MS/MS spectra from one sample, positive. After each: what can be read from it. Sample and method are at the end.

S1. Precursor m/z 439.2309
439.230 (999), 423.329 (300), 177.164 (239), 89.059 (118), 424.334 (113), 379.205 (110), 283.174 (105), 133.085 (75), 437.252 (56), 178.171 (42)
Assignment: Ion C21H36NaO8+, likely [M+Na]+ of C21H36O8; structure open. tR 5.9 min.

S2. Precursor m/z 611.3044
611.303 (999, precursor), 551.286 (205, C29H43O10+ (loss of H5NaO2)), 609.325 (172), 491.261 (154, C25H40NaO8+ (loss of C4H8O4)), 431.242 (118, C23H36NaO6+ (loss of C6H12O6)), 229.194 (100), 552.290 (86), 492.274 (64), 549.297 (53), 608.422 (47)
Assignment: Best ion formula, uncertain: C29H48NaO12+. A better scan would help confirm this. Estimated probability 0.79. tR 5.9 min.

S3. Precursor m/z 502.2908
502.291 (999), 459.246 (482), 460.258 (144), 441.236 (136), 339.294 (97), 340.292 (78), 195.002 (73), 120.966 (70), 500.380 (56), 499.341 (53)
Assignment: Ion formula C23H46NNaO7P+; adduct and structure open. tR 5.9 min.

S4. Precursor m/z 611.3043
611.304 (999, precursor), 551.281 (276, C27H44NaO10+ (loss of C2H4O2)), 609.325 (160), 431.240 (122, C23H36NaO6+ (loss of C6H12O6)), 491.266 (117), 229.192 (85), 552.291 (85, C27H45NaO10+•), 159.116 (64, C12H15+), 371.218 (58), 313.149 (55, C12H25O9+)
Assignment: Best ion formula, uncertain: C29H48NaO12+. A better scan would help confirm this. Estimated probability 0.88. tR 5.9 min.

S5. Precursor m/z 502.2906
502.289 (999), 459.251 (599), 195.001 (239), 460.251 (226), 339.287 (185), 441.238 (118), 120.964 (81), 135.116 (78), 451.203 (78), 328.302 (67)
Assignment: Ion formula C23H46NNaO7P+; adduct and structure open. tR 5.9 min.

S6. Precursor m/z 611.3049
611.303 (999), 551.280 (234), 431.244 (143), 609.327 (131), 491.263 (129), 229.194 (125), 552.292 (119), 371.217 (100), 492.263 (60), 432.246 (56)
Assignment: Best ion formula, uncertain: C29H48NaO12+. A better scan would help confirm this. tR 5.9 min.

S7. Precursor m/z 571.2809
486.191 (999, C29H28NO6+ (loss of C5H11N)), 487.193 (336), 571.285 (184, precursor), 338.140 (142, C20H20NO4+), 458.196 (113, C28H28NO5+ (loss of C6H11NO)), 310.143 (110, C19H20NO3+), 166.087 (105, C9H12NO2+), 373.107 (104, C23H17O5+ (loss of C11H22N2O)), 192.105 (102), 488.198 (94)
Assignment: [M+H]+ of C34H38N2O6; a weak lead is O=C(C1C=CC(c2ccc3c(c2)OCO3)C(C=Cc2ccc3c(c2)OCO3)C1C(=O)N1CCCCC1)N1CCCCC1 or something close to it. Class: Benzodioxoles. Estimated probability 0.51. tR 6.0 min.
Structure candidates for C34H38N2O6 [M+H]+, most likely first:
  0.29 O=C(C1C=CC(c2ccc3c(c2)OCO3)C(C=Cc2ccc3c(c2)OCO3)C1C(=O)N1CCCCC1)N1CCCCC1
  0.13 O=C(C1C=CC(c2ccc3c(c2)OCO3)C(C(=O)N2CCCCC2)C1C=Cc1ccc2c(c1)OCO2)N1CCCCC1
  0.05 Pipercyclobutanamide A(rel), O=C(C=CC1C(C=Cc2ccc3c(c2)OCO3)C(C(=O)N2CCCCC2)C1c1ccc2c(c1)OCO2)N1CCCCC1
  0.05 O=C(C=CC1C(c2ccc3c(c2)OCO3)C=CC(C(=O)N2CCCCC2)C1c1ccc2c(c1)OCO2)N1CCCCC1
  0.03 O=C(C1C(C=Cc2ccc3c(c2)OCO3)C(C=Cc2ccc3c(c2)OCO3)C1C(=O)N1CCCCC1)N1CCCCC1
  0.45 other

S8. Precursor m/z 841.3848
841.384 (999, precursor), 839.408 (254), 781.364 (245, C39H50N8NaO8+ (loss of C2H4O2)), 279.209 (180), 721.329 (119), 782.371 (113), 209.133 (102, C16H17+), 340.239 (99, C21H30N3O+), 502.298 (95), 661.316 (93, C29H46N6NaO10+ (loss of C12H8N2))
Assignment: Best ion formula, uncertain: C41H54N8NaO10+. A better scan would help confirm this. Estimated probability 0.79. tR 6.0 min.

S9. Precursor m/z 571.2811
486.191 (999, C29H28NO6+ (loss of C5H11N)), 487.194 (309), 571.280 (180, precursor), 225.055 (99, C14H9O3+), 201.054 (95, C12H9O3+), 192.102 (83, C11H14NO2+), 310.144 (73, C19H20NO3+), 373.107 (73, C23H17O5+ (loss of C11H22N2O)), 488.198 (68), 338.140 (65)
Assignment: [M+H]+ of C34H38N2O6; a weak lead is O=C(C1C=CC(c2ccc3c(c2)OCO3)C(C=Cc2ccc3c(c2)OCO3)C1C(=O)N1CCCCC1)N1CCCCC1 or something close to it. Class: Benzodioxoles. Estimated probability 0.51. tR 6.0 min.
Structure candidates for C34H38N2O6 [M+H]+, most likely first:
  0.29 O=C(C1C=CC(c2ccc3c(c2)OCO3)C(C=Cc2ccc3c(c2)OCO3)C1C(=O)N1CCCCC1)N1CCCCC1
  0.13 O=C(C1C=CC(c2ccc3c(c2)OCO3)C(C(=O)N2CCCCC2)C1C=Cc1ccc2c(c1)OCO2)N1CCCCC1
  0.05 Pipercyclobutanamide A(rel), O=C(C=CC1C(C=Cc2ccc3c(c2)OCO3)C(C(=O)N2CCCCC2)C1c1ccc2c(c1)OCO2)N1CCCCC1
  0.05 O=C(C=CC1C(c2ccc3c(c2)OCO3)C=CC(C(=O)N2CCCCC2)C1c1ccc2c(c1)OCO2)N1CCCCC1
  0.03 O=C(C1C(C=Cc2ccc3c(c2)OCO3)C(C=Cc2ccc3c(c2)OCO3)C1C(=O)N1CCCCC1)N1CCCCC1
  0.45 other

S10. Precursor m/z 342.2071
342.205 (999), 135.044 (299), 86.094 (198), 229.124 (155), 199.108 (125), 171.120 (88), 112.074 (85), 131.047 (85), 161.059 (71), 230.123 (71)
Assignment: Ion formula C21H28NO3+; adduct and structure open. tR 6.0 min.

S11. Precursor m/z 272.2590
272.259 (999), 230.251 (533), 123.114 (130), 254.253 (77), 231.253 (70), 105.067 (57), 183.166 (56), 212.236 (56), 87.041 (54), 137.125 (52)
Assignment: Ion formula C16H34NO2+; adduct and structure open. A better scan would help confirm this. tR 6.0 min.

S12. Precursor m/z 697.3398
697.342 (999, precursor), 637.321 (266), 577.298 (142, C29H46NaO10+ (loss of C4H8O4)), 695.357 (113), 517.290 (65), 457.251 (62), 638.316 (51), 147.119 (49), 149.139 (44), 397.238 (41)
Assignment: Best ion formula, uncertain: C33H54NaO14+. A better scan would help confirm this. Estimated probability 0.81. tR 6.0 min.

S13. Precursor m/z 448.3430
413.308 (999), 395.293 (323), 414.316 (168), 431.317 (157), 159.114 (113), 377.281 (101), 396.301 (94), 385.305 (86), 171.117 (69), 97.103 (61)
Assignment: Best ion formula, uncertain: C27H46NO4+. tR 6.0 min.

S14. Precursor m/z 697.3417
697.341 (999, precursor), 637.322 (280, C33H49O12+ (loss of H5NaO2)), 577.298 (225, C29H46NaO10+ (loss of C4H8O4)), 695.365 (150), 517.275 (102, C27H42NaO8+ (loss of C6H12O6)), 638.325 (82), 457.256 (66, C25H38NaO6+), 578.302 (62), 694.346 (54), 145.103 (40)
Assignment: Best ion formula, uncertain: C33H54NaO14+. A better scan would help confirm this. Estimated probability 0.80. tR 6.0 min.

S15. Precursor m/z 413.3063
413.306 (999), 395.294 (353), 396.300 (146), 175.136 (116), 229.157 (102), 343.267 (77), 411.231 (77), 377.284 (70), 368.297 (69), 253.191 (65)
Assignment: Ion formula C27H41O3+; adduct and structure open. A better scan would help confirm this. tR 6.1 min.

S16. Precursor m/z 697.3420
697.340 (999, precursor), 637.320 (287, C31H50NaO12+ (loss of C2H4O2)), 695.359 (143), 577.296 (112, C29H46NaO10+ (loss of C4H8O4)), 517.276 (85, C27H42NaO8+ (loss of C6H12O6)), 177.112 (64, C8H17O4+), 185.135 (60), 638.323 (58), 518.281 (52), 578.306 (47, C29H47NaO10+•)
Assignment: Best ion formula, uncertain: C33H54NaO14+. A better scan would help confirm this. Estimated probability 0.81. tR 6.1 min.

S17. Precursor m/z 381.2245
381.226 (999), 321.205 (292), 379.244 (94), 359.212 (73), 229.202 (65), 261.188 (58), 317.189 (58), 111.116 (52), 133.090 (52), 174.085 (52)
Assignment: Best ion formula, uncertain: C19H34NaO6+. A better scan would help confirm this. tR 6.1 min.

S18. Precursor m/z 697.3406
697.341 (999, precursor), 637.322 (329, C33H49O12+ (loss of H5NaO2)), 577.302 (116, C31H45O10+ (loss of C2H9NaO4)), 255.213 (112), 638.314 (106), 177.110 (101), 89.059 (92, C4H9O2+), 695.107 (91), 457.258 (87, C25H38NaO6+), 695.355 (85)
Assignment: Best ion formula, uncertain: C33H54NaO14+. A better scan would help confirm this. Estimated probability 0.81. tR 6.1 min.

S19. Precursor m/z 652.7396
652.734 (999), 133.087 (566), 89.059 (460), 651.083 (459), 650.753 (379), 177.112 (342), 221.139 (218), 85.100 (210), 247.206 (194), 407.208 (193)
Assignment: By mass alone: 89.059 C4H9O2+. Often a marker: 89.059 (polyethylene glycol unit); isomers are possible. tR 6.1 min.

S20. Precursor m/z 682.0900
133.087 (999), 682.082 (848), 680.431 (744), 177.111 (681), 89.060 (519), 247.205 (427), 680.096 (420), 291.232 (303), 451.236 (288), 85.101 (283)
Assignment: By mass alone: 89.060 C4H9O2+, 85.101 C6H13+. Often a marker: 89.060 (polyethylene glycol unit); isomers are possible. tR 6.1 min.

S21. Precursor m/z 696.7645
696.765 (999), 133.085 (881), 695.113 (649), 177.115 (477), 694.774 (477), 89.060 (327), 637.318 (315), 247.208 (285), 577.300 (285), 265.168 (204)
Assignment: By mass alone: 89.060 C4H9O2+. Often a marker: 89.060 (polyethylene glycol unit); isomers are possible. tR 6.1 min.

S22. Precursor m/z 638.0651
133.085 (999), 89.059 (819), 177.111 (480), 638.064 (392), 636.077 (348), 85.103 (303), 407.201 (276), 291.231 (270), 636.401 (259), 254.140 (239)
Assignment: By mass alone: 133.085 C6H13O3+, 89.059 C4H9O2+. Often a marker: 133.085 (polyethylene glycol unit), 89.059 (polyethylene glycol unit); isomers are possible. tR 6.1 min.

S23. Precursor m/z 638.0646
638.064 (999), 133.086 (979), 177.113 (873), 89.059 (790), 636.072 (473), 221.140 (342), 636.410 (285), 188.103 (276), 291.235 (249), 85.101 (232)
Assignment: By mass alone: 133.086 C6H13O3+, 85.101 C6H13+. Often a marker: 133.086 (polyethylene glycol unit); isomers are possible. tR 6.1 min.

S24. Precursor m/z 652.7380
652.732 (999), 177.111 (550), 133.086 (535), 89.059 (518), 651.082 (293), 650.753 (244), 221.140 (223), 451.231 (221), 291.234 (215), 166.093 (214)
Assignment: Unknown. tR 6.1 min.

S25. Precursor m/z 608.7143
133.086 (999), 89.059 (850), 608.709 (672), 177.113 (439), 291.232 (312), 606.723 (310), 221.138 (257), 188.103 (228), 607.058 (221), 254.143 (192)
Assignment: By mass alone: 133.086 C6H13O3+, 89.059 C4H9O2+. Often a marker: 133.086 (polyethylene glycol unit), 89.059 (polyethylene glycol unit); isomers are possible. tR 6.1 min.

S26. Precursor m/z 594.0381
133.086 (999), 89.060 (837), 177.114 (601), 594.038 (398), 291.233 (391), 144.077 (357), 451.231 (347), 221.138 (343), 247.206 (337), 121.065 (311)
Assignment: By mass alone: 144.077 C5H10N3O2+, 133.086 C6H13O3+, 121.065 C8H9O+, 89.060 C4H9O2+. Often a marker: 133.086 (polyethylene glycol unit), 89.060 (polyethylene glycol unit); isomers are possible. tR 6.1 min.

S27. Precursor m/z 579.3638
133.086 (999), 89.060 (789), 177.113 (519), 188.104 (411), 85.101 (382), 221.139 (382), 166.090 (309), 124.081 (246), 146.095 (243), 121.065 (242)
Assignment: By mass alone: 133.086 C6H13O3+, 121.065 C8H9O+, 89.060 C4H9O2+, 85.101 C6H13+. Often a marker: 133.086 (polyethylene glycol unit), 89.060 (polyethylene glycol unit); isomers are possible. tR 6.1 min.

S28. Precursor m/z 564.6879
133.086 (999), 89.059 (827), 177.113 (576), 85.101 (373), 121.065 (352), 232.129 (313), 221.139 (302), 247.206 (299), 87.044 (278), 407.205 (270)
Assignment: By mass alone: 133.086 C6H13O3+, 121.065 C8H9O+, 89.059 C4H9O2+, 87.044 C4H7O2+, 85.101 C6H13+. Often a marker: 133.086 (polyethylene glycol unit), 89.059 (polyethylene glycol unit); isomers are possible. tR 6.1 min.

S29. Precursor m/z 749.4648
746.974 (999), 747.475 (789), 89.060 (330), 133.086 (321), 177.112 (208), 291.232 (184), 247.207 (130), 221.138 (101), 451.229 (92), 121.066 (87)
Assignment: Best ion formula, uncertain: C36H70NaO14+. This ion alone may not settle the call. tR 6.2 min.

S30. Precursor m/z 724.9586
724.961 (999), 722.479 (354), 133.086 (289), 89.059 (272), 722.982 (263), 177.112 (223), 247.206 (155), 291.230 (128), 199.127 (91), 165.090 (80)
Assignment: By mass alone: 133.086 C6H13O3+, 89.059 C4H9O2+. Often a marker: 133.086 (polyethylene glycol unit), 89.059 (polyethylene glycol unit); isomers are possible. tR 6.2 min.

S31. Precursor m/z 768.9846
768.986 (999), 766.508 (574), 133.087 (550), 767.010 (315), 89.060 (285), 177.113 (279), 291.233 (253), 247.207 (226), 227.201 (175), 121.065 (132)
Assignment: By mass alone: 121.065 C8H9O+, 89.060 C4H9O2+. Often a marker: 89.060 (polyethylene glycol unit); isomers are possible. tR 6.2 min.

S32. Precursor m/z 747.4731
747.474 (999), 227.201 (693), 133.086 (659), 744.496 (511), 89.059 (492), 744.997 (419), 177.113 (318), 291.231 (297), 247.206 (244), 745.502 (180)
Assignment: By mass alone: 133.086 C6H13O3+, 89.059 C4H9O2+. Often a marker: 133.086 (polyethylene glycol unit), 89.059 (polyethylene glycol unit); isomers are possible. tR 6.2 min.

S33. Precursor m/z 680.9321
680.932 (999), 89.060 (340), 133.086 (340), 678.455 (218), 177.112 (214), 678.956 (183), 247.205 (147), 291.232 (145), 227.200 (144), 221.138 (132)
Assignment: By mass alone: 133.086 C6H13O3+, 89.060 C4H9O2+. Often a marker: 133.086 (polyethylene glycol unit), 89.060 (polyethylene glycol unit); isomers are possible. tR 6.2 min.

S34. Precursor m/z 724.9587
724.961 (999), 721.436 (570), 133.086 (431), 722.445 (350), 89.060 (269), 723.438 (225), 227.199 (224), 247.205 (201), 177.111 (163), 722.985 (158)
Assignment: By mass alone: 133.086 C6H13O3+, 89.060 C4H9O2+. Often a marker: 133.086 (polyethylene glycol unit), 89.060 (polyethylene glycol unit); isomers are possible. tR 6.2 min.

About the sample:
Species: Homo sapiens
Mass spectrometer: maXis
Study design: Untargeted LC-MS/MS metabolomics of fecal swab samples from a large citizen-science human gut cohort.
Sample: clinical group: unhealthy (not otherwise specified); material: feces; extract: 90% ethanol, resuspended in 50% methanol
Dataset: AmericanGut3K dataset
Keywords: Fecal
MassIVE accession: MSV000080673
